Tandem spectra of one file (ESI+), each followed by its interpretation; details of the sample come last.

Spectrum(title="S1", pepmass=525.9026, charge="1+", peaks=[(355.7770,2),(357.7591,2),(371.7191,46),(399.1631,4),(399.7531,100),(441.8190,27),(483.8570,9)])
Reads as inorganic or metal-containing ion. A better scan would help confirm this. Confidence 0.78. Retention time: 54.4 min.

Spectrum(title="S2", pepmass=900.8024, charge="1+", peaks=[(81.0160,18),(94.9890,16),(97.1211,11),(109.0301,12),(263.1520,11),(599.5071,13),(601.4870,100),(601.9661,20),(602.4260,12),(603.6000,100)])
Ion formula probably C57H106NO6+. Retention time: 54.4 min.

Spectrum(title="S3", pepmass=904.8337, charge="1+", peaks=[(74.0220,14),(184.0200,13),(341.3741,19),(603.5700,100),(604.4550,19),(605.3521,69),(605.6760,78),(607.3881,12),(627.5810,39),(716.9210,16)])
Likely formula C57H106O6 ([M+NH4]+, ion C57H110NO6+). Retention time: 54.4 min.

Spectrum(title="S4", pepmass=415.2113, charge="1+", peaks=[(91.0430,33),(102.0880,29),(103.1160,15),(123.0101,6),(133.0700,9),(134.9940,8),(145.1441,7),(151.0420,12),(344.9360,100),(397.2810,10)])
Ion formula probably C24H31O6+. A better scan would help confirm this. Some main peaks are unassigned, so the spectrum may be mixed. Retention time: 54.5 min.

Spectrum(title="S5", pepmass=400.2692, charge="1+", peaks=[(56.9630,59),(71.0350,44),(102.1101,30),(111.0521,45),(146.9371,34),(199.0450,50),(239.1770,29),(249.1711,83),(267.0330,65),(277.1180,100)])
Ion formula probably C21H38NO6+. Some main peaks are unassigned, so the spectrum may be mixed. Retention time: 54.5 min.

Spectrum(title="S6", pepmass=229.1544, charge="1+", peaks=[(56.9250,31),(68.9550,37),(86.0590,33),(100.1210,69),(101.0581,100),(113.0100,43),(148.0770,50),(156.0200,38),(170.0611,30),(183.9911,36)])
Ion formula probably C11H21N2O3+. A better scan would help confirm this. Some main peaks are unassigned, so the spectrum may be mixed. Retention time: 54.5 min.

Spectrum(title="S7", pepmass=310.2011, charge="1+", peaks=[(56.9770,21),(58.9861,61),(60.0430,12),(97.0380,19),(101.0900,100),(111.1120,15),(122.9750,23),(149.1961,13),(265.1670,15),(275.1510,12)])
Ion formula probably C17H28NO4+. Some main peaks are unassigned, so the spectrum may be mixed. Retention time: 54.5 min.

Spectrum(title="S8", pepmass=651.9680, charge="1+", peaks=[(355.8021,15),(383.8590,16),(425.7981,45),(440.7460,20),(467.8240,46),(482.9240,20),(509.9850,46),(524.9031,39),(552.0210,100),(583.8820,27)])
Reads as inorganic or metal-containing ion. Confidence 0.65. Retention time: 54.5 min.

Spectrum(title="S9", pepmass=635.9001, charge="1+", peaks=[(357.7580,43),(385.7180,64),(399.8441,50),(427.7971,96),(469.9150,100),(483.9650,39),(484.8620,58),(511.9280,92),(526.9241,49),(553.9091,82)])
Reads as inorganic or metal-containing ion. Confidence 0.65. Retention time: 54.5 min.

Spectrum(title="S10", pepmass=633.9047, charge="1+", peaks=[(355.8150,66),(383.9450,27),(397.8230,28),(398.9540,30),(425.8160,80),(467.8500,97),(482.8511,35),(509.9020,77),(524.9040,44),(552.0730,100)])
Reads as inorganic or metal-containing ion. Confidence 0.65. Retention time: 54.5 min.

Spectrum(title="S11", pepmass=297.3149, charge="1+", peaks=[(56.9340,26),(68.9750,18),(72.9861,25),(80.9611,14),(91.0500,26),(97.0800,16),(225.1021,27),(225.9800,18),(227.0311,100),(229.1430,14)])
No confident formula. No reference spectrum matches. Retention time: 54.5 min.

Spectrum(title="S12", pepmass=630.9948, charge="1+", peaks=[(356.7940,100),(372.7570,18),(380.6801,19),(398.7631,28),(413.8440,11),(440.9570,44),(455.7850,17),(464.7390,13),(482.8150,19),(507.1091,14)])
Reads as inorganic or metal-containing ion. Confidence 0.65. Retention time: 54.5 min.

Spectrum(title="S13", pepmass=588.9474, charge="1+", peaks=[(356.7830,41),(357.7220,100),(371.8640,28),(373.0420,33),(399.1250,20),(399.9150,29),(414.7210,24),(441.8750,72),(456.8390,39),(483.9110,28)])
Reads as inorganic or metal-containing ion. Confidence 0.65. Retention time: 54.5 min.

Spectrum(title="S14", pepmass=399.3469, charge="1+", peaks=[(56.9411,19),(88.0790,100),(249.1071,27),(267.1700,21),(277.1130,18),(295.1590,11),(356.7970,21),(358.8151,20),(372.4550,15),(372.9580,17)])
Ion formula probably C24H47O4+. Some main peaks are unassigned, so the spectrum may be mixed. Retention time: 54.5 min.

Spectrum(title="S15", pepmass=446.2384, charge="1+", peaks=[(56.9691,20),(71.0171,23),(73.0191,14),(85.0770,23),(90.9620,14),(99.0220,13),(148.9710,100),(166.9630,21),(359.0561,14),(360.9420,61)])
Ion formula probably C21H36NO9+. Some main peaks are unassigned, so the spectrum may be mixed. Retention time: 54.5 min.

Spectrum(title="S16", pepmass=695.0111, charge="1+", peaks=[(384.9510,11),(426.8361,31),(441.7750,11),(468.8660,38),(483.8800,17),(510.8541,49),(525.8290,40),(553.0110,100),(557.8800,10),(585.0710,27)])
Reads as inorganic or metal-containing ion. Confidence 0.65. Retention time: 54.5 min.

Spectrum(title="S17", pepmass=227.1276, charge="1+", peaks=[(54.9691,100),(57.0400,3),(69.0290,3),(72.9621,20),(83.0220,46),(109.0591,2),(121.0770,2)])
The ion is C12H19O4+. A better scan would help confirm this. Some main peaks are unassigned, so the spectrum may be mixed. Retention time: 54.5 min.

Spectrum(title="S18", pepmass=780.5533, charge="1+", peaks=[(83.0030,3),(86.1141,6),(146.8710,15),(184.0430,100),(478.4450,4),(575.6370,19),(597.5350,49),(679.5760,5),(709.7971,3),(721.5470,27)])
Ion formula probably C44H79NO8P+. Confidence 0.74. Retention time: 54.5 min.

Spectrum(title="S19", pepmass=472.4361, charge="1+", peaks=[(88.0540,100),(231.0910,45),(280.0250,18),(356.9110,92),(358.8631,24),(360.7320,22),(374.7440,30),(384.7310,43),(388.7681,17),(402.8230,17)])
Ion formula probably C28H58NO4+. A better scan would help confirm this. Some main peaks are unassigned, so the spectrum may be mixed. Retention time: 54.5 min.

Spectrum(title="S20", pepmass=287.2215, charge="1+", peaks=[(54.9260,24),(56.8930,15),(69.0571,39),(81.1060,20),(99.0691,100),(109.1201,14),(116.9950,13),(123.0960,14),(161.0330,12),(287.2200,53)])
Ion formula probably C16H31O4+. A better scan would help confirm this. Some main peaks are unassigned, so the spectrum may be mixed. Retention time: 54.5 min.

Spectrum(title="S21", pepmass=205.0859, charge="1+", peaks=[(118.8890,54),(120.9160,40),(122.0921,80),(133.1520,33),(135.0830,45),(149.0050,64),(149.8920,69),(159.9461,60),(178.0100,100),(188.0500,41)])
Ion formula probably C12H13O3+. Some main peaks are unassigned, so the spectrum may be mixed. Retention time: 54.5 min.

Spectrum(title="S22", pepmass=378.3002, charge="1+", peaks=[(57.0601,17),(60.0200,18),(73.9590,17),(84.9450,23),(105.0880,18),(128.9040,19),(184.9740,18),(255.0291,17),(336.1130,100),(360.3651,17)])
Ion formula probably C23H40NO3+. Retention time: 54.5 min.

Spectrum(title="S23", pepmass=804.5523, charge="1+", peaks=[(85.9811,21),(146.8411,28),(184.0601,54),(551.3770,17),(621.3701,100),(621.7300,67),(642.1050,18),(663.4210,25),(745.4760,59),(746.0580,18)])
Losses from the precursor: C3H9N to 745.4760. Assigned ions: 745.4760 C41H71NaO8P+, 184.0601 C8H10NO4+. Ion formula probably C44H80NNaO8P+. Some main peaks are unassigned, so the spectrum may be mixed. Retention time: 54.5 min.

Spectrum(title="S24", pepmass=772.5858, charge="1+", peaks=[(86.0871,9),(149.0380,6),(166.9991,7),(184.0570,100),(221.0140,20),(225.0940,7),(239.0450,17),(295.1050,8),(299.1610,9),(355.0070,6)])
Ion formula probably C43H83NO8P+. Retention time: 54.5 min.

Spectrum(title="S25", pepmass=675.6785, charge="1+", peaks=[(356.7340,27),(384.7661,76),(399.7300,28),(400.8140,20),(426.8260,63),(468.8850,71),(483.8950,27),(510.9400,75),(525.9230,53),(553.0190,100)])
Reads as inorganic or metal-containing ion. Confidence 0.65. Retention time: 54.5 min.

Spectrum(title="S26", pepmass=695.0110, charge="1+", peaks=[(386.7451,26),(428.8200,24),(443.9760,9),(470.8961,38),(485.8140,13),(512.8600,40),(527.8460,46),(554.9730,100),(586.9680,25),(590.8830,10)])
Reads as inorganic or metal-containing ion. Confidence 0.65. Retention time: 54.5 min.

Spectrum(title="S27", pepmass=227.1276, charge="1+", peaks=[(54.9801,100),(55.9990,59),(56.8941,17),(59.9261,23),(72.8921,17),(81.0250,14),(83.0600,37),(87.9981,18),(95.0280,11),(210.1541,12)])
The ion is C12H19O4+. A better scan would help confirm this. Some main peaks are unassigned, so the spectrum may be mixed. Retention time: 54.5 min.

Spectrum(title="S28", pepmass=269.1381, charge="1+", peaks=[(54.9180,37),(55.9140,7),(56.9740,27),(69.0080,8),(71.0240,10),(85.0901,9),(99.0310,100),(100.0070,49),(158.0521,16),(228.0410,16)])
No confident formula. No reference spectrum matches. Retention time: 54.5 min.

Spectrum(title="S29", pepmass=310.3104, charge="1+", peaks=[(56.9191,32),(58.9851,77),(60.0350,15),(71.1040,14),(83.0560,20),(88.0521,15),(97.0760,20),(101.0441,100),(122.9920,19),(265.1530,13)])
Ion formula probably C20H40NO+. Some main peaks are unassigned, so the spectrum may be mixed. Retention time: 54.5 min.

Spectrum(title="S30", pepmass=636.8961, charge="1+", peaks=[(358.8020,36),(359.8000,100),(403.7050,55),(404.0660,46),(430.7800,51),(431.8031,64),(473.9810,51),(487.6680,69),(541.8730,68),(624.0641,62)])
Reads as inorganic or metal-containing ion. Confidence 0.65. Retention time: 54.5 min.

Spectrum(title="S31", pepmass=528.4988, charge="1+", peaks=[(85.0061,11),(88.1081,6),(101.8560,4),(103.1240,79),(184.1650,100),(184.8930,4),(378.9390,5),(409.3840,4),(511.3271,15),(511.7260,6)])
Ion formula probably C32H66NO4+. Some main peaks are unassigned, so the spectrum may be mixed. Retention time: 54.5 min.

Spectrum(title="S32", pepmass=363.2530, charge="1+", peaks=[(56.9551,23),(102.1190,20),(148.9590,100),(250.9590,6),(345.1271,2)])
Ion formula probably C22H35O4+. Some main peaks are unassigned, so the spectrum may be mixed. Retention time: 54.5 min.

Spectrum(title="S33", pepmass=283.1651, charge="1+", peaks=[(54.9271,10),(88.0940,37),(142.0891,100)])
Ion formula probably C14H23N2O4+. A better scan would help confirm this. Some main peaks are unassigned, so the spectrum may be mixed. Retention time: 54.5 min.

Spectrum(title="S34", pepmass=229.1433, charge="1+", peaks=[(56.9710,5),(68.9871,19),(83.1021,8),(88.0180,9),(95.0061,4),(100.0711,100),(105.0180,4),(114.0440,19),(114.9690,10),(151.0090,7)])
Ion formula probably C12H21O4+. This ion alone may not settle the call. Some main peaks are unassigned, so the spectrum may be mixed. Retention time: 54.5 min.

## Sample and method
Species: Homo sapiens
Instrument: Orbitrap Eclipse
Method: MS/MS in quadrupole linear ion trap
Material: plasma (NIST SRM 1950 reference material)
Project: Maximizing MS/MS Acquisition for Lipidomics Using Capillary Separation and Orbitrap Tribrid Mass Spectrometer
Accession: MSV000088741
